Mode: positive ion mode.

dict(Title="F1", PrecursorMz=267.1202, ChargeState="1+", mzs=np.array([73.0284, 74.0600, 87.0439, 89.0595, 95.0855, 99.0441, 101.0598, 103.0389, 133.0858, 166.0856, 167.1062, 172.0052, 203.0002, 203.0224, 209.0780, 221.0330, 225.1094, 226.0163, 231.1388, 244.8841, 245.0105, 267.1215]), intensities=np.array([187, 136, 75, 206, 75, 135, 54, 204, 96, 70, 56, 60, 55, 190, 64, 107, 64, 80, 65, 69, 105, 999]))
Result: Mass differences fit C2H2O to 225.1094. Small ions: 133.0858 C6H13O3+, 103.0389 C4H7O3+, 101.0598 C5H9O2+, 99.0441 C5H7O2+, 95.0855 C7H11+, 89.0595 C4H9O2+, 87.0439 C4H7O2+, 74.0600 C3H8NO+, 73.0284 C3H5O2+. Elutes at 0.8 min.

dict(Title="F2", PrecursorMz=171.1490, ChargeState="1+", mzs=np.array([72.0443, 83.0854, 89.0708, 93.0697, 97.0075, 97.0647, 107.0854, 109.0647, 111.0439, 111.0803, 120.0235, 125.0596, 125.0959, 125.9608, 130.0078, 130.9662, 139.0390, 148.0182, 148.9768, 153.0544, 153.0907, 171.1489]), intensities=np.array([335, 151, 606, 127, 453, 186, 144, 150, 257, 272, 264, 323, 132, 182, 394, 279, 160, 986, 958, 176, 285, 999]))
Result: The ion is C9H19N2O+. A better scan would help confirm this. Some main peaks are unassigned, so the spectrum may be mixed. Elutes at 0.8 min.

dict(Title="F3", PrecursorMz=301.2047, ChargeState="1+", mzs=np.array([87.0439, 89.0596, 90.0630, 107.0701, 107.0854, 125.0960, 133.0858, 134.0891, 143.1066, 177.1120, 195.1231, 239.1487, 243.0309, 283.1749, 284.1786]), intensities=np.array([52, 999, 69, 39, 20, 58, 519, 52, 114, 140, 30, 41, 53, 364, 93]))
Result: Tentatively Hexaethylene glycol, OCCOCCOCCOCCOCCOCCO (C12H26O7, [M+NH4]+). What was isolated is the M+1 isotope of that ion. Confidence 0.59. Elutes at 0.8 min.

dict(Title="F4", PrecursorMz=348.1640, ChargeState="1+", mzs=np.array([85.0283, 86.0965, 97.0283, 113.0593, 119.0491, 125.0960, 127.0389, 132.1020, 144.0654, 145.0491, 151.0751, 152.0787, 153.0545, 169.0852, 171.0764, 185.0807, 186.0842, 189.0867, 205.0812, 217.0815, 331.1527, 348.1678]), intensities=np.array([166, 21, 38, 88, 45, 46, 59, 35, 70, 52, 999, 68, 83, 64, 20, 180, 54, 75, 69, 38, 47, 44]), ann=["C4H5O2+", "", "", "C6H9O2+", "C8H7O+", "C8H13O+", "C6H7O3+", "", "", "C6H9O4+", "C9H11O2+ (loss of C6H15NO6)", "", "C8H9O3+ (loss of C7H17NO5)", "C9H13O3+ (loss of C6H13NO5)", "", "C9H13O4+ (loss of C6H13NO4)", "", "", "", "", "", "precursor"])
Result: [M+NH4]+ of C15H22O8; a weak lead is COc1cc(CCO)ccc1OC1OC(CO)C(O)C(O)C1O or something close to it. Confidence 0.61. Elutes at 0.8 min.

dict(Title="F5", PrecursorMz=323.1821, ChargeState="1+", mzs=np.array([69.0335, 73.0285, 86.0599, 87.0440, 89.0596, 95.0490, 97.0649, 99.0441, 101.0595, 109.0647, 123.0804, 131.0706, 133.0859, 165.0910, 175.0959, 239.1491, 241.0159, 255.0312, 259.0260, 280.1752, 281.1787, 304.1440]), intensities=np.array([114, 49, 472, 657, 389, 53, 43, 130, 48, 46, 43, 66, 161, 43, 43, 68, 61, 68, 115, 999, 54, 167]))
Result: Mass differences fit HNCO to 280.1752. Small ions: 133.0859 C6H13O3+, 131.0706 C6H11O3+, 99.0441 C5H7O2+, 95.0490 C6H7O+, 89.0596 C4H9O2+, 87.0440 C4H7O2+, 86.0599 C4H8NO+, 69.0335 C4H5O+. Elutes at 1.0 min.

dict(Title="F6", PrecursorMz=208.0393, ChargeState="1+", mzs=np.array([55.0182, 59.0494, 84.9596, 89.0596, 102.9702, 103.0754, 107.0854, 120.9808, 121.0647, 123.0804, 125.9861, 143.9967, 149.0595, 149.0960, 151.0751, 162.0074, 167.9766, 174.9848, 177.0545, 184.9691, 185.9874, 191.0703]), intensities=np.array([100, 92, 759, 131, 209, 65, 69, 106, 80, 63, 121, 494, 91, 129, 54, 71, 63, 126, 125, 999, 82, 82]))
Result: Small ions: 89.0596 C4H9O2+, 59.0494 C3H7O+, 55.0182 C3H3O+. Elutes at 1.0 min.

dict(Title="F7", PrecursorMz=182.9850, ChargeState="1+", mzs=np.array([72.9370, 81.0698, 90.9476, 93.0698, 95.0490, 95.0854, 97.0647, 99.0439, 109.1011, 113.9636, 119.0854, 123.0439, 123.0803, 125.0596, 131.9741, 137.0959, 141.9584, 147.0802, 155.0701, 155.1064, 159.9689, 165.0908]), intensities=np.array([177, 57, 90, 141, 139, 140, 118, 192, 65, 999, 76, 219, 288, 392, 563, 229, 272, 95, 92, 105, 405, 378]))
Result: Probably not a sample metabolite as such: iron adduct ion, FeC5H7N2O2+. Confidence 0.93. Elutes at 0.9 min.

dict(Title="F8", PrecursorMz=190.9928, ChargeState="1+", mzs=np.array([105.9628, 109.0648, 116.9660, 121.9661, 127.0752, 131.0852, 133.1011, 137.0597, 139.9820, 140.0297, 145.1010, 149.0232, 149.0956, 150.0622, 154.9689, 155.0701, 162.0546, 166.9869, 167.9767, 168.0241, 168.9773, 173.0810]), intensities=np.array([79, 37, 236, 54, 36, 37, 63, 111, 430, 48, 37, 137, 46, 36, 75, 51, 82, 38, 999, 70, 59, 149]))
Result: Likely inorganic or metal-containing ion. A better scan would help confirm this. Confidence 0.78. Elutes at 0.9 min.

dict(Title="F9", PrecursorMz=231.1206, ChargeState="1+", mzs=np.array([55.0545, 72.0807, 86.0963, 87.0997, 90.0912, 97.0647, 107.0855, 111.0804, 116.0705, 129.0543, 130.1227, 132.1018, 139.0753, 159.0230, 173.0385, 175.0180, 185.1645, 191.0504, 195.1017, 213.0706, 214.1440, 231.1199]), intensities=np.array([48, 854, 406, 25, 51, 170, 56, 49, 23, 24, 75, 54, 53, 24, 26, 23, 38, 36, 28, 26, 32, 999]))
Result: Small ions: 107.0855 C8H11+, 90.0912 C4H12NO+, 86.0963 C5H12N+, 72.0807 C4H10N+, 55.0545 C4H7+. Elutes at 0.8 min.

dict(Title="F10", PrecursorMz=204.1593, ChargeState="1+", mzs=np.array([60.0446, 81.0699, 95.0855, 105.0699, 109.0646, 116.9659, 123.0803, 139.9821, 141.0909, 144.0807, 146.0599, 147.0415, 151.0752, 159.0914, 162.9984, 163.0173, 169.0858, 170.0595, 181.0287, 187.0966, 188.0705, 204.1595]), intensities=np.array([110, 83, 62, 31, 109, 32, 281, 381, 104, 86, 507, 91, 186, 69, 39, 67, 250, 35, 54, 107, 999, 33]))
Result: Best ion formula, uncertain: C10H22NO3+. A better scan would help confirm this. Some main peaks are unassigned, so the spectrum may be mixed. Elutes at 0.9 min.

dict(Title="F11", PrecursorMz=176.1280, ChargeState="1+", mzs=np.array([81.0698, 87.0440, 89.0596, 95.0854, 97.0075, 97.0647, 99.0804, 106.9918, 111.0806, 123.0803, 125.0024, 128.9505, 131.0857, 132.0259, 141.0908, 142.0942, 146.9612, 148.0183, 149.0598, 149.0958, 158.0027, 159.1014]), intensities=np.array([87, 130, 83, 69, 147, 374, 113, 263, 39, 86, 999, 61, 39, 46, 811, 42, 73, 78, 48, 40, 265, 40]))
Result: Ion C8H18NO3+, likely [M+NH4]+ of C8H14O3; structure open. Elutes at 0.8 min.

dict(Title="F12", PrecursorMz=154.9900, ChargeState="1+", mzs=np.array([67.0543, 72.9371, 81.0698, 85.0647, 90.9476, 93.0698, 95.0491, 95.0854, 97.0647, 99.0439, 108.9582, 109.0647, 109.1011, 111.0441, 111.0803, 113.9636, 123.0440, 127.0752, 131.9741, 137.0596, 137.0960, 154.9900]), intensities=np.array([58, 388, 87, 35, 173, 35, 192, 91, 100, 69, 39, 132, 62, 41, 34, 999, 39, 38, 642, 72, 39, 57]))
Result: Probably not a sample metabolite as such: iron adduct ion, FeC4H7N2O+. Confidence 0.89. Elutes at 0.8 min.

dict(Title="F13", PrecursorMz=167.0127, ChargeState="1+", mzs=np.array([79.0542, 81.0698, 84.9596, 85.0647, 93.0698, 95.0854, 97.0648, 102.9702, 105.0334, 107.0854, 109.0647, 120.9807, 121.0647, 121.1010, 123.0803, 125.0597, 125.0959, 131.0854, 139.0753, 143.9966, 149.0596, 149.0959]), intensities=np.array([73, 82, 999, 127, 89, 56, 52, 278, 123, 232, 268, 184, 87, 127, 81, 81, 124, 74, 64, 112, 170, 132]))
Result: Likely inorganic or metal-containing ion. A better scan would help confirm this. Confidence 0.78. Elutes at 0.9 min.

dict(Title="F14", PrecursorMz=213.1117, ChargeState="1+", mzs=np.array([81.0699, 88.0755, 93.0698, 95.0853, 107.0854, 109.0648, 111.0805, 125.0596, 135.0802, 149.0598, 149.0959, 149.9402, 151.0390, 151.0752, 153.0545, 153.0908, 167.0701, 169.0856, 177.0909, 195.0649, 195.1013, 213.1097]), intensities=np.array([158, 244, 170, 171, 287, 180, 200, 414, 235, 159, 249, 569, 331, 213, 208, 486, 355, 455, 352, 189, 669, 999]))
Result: Mass differences fit H2O to 195.1013, 2 H2O to 177.0909, C2H6O to 167.0701, C2H4O2 to 153.0908. Small ions: 153.0545 C8H9O3+, 149.0959 C10H13O+, 135.0802 C9H11O+, 125.0596 C7H9O2+, 111.0805 C7H11O+, 109.0648 C7H9O+, 107.0854 C8H11+, 95.0853 C7H11+, 93.0698 C7H9+, 88.0755 C4H10NO+, 81.0699 C6H9+. Elutes at 0.9 min.

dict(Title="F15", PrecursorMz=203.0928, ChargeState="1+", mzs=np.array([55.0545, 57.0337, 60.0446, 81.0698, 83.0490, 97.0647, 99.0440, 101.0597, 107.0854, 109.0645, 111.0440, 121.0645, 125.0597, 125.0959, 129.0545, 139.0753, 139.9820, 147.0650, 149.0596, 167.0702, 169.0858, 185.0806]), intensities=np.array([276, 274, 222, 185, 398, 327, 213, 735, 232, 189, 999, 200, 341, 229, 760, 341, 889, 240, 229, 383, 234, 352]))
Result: Small ions: 169.0858 C9H13O3+, 147.0650 C6H11O4+, 139.0753 C8H11O2+, 129.0545 C6H9O3+, 125.0959 C8H13O+, 125.0597 C7H9O2+, 111.0440 C6H7O2+, 109.0645 C7H9O+, 107.0854 C8H11+, 101.0597 C5H9O2+, 99.0440 C5H7O2+, 97.0647 C6H9O+, 83.0490 C5H7O+, 81.0698 C6H9+, 60.0446 C2H6NO+, 57.0337 C3H5O+, 55.0545 C4H7+. Elutes at 0.9 min.

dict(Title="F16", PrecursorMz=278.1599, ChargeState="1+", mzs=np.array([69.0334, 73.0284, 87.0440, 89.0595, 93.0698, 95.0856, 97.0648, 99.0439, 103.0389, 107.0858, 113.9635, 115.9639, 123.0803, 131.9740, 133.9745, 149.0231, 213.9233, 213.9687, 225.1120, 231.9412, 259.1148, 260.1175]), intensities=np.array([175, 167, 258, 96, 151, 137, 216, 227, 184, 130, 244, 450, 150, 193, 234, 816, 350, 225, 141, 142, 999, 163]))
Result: Best ion formula, uncertain: C12H24NO6+. Elutes at 0.8 min.

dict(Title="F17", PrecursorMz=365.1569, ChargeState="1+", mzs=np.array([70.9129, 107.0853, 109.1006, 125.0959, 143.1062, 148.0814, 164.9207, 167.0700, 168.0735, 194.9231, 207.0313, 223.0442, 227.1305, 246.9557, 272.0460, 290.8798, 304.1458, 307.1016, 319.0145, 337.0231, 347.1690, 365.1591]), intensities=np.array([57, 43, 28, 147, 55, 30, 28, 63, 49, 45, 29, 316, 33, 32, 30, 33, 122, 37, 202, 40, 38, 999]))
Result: Small ions: 143.1062 C8H15O2+, 125.0959 C8H13O+, 109.1006 C8H13+, 107.0853 C8H11+. Elutes at 0.8 min.

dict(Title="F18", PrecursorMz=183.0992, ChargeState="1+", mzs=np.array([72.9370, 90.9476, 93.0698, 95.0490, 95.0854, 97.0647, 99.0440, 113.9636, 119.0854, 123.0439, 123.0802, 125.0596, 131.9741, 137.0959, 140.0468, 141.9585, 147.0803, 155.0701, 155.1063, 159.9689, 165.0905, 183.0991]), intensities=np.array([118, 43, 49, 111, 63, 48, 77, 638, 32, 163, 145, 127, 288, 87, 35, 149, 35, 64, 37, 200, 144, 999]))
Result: Best ion formula, uncertain: C6H11N6O+. A better scan would help confirm this. Elutes at 0.9 min.

dict(Title="F19", PrecursorMz=284.2065, ChargeState="1+", mzs=np.array([87.0441, 89.0596, 90.0630, 99.0441, 103.0390, 107.0702, 133.0858, 134.0890, 151.0959, 161.0591, 177.1121, 195.1222, 215.0588, 225.0911, 239.1487, 243.0533, 253.0857]), intensities=np.array([27, 999, 59, 22, 41, 34, 421, 42, 26, 25, 77, 23, 41, 46, 321, 31, 133]), ann=["", "C4H9O2+ (loss of C8H21NO4)", "", "", "C4H7O3+ (loss of C8H23NO3)", "", "C6H13O3+ (loss of C6H17NO3)", "", "", "", "", "", "", "", "C10H23O6+ (loss of C2H7N)", "", ""])
Result: Tentatively 3,6,9,12,15-Pentaoxaheptadecan-1-ol, CCOCCOCCOCCOCCOCCO (C12H26O6, [M+NH4]+). Likely class: Organooxygen compounds. Confidence 0.53. Elutes at 1.0 min.
Ranked candidates for C12H26O6 [M+NH4]+: 3,6,9,12,15-Pentaoxaheptadecan-1-ol, CCOCCOCCOCCOCCOCCO: 53%; not listed: 47%

dict(Title="F20", PrecursorMz=265.1423, ChargeState="1+", mzs=np.array([71.0493, 81.0698, 87.0442, 93.0699, 95.0490, 99.0802, 103.0390, 107.0854, 109.0647, 119.0855, 123.0802, 135.0801, 159.0800, 165.0910, 169.0855, 175.0754, 187.1118, 203.1065, 224.0455, 229.1040, 247.1331, 265.1439]), intensities=np.array([159, 258, 166, 179, 189, 226, 375, 225, 230, 171, 210, 282, 160, 182, 276, 315, 221, 227, 219, 191, 199, 999]), ann=["C4H7O+ (loss of C11H14O3)", "C6H9+ (loss of C9H12O4)", "C4H7O2+ (loss of C11H14O2)", "C7H9+ (loss of C8H12O4)", "C6H7O+ (loss of C9H14O3)", "C6H11O+ (loss of C9H10O3)", "C4H7O3+ (loss of C11H14O)", "C8H11+ (loss of C7H10O4)", "C7H9O+ (loss of C8H12O3)", "C9H11+ (loss of C6H10O4)", "C8H11O+ (loss of C7H10O3)", "C9H11O+ (loss of C6H10O3)", "C11H11O+ (loss of C4H10O3)", "C10H13O2+ (loss of C5H8O2)", "C9H13O3+ (loss of C6H8O)", "C11H11O2+ (loss of C4H10O2)", "C13H15O+ (loss of C2H6O3)", "C13H15O2+ (loss of C2H6O2)", "", "", "C15H19O3+ (loss of H2O)", "precursor"])
Result: Best ion formula, uncertain: C15H21O4+. Confidence 0.80. Elutes at 0.8 min.

dict(Title="F21", PrecursorMz=256.1752, ChargeState="1+", mzs=np.array([69.0700, 81.0697, 83.0855, 89.0596, 90.0630, 95.0489, 95.0854, 97.0649, 99.0439, 107.0856, 109.0646, 109.1014, 111.0804, 121.1010, 123.0805, 133.0858, 151.0964, 177.1119, 215.0366, 239.1278, 239.1486, 240.1525]), intensities=np.array([37, 54, 33, 999, 33, 46, 65, 37, 47, 39, 47, 34, 57, 32, 47, 634, 53, 91, 34, 35, 673, 37]), ann=["", "C6H9+ (loss of C4H17NO6)", "", "C4H9O2+ (loss of C6H17NO4)", "", "C6H7O+ (loss of C4H19NO5)", "C7H11+ (loss of C3H15NO6)", "", "C5H7O2+ (loss of C5H19NO4)", "", "C7H9O+ (loss of C3H17NO5)", "", "C7H11O+ (loss of C3H15NO5)", "", "C8H11O+ (loss of C2H15NO5)", "C6H13O3+ (loss of C4H13NO3)", "C6H15O4+ (loss of C4H11NO2)", "C8H17O4+ (loss of C2H9NO2)", "", "", "C10H23O6+ (loss of NH3)", ""])
Result: Tentatively pentaethylene glycol, OCCOCCOCCOCCOCCO (C10H22O6, [M+NH4]+). Confidence 0.63. Elutes at 0.9 min.
Ranked candidates for C10H22O6 [M+NH4]+: pentaethylene glycol, OCCOCCOCCOCCOCCO: 63%; not listed: 37%

dict(Title="F22", PrecursorMz=501.1578, ChargeState="1+", mzs=np.array([104.1206, 137.0596, 228.2040, 317.0822, 501.1572]), intensities=np.array([26, 169, 26, 50, 999]), ann=["", "C8H9O2+", "", "", "precursor"])
Result: [M+Na]+ of C20H30O13; a weak lead is Kelampayoside A, COc1cc(OC2OC(COC3OCC(O)(CO)C3O)C(O)C(O)C2O)cc(OC)c1OC or something close to it. A better scan would help confirm this. Confidence 0.62. Elutes at 1.0 min.
Ranked candidates for C20H30O13 [M+Na]+: Kelampayoside A, COc1cc(OC2OC(COC3OCC(O)(CO)C3O)C(O)C(O)C2O)cc(OC)c1OC: 13%; COc1cc(OC2OC(COC3OCC(O)C(O)C3O)C(O)C(O)C2O)cc(OC)c1OC: 4%; not listed: 83%

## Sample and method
Source given for the study: built environment
Acquired on: Q Exactive
This injection: method: C18 positive ESI Q Exactive Plus; material: cloth surface swab; surface location: floor_by_exit; setting: research building; extract: 50% ethanol
Title: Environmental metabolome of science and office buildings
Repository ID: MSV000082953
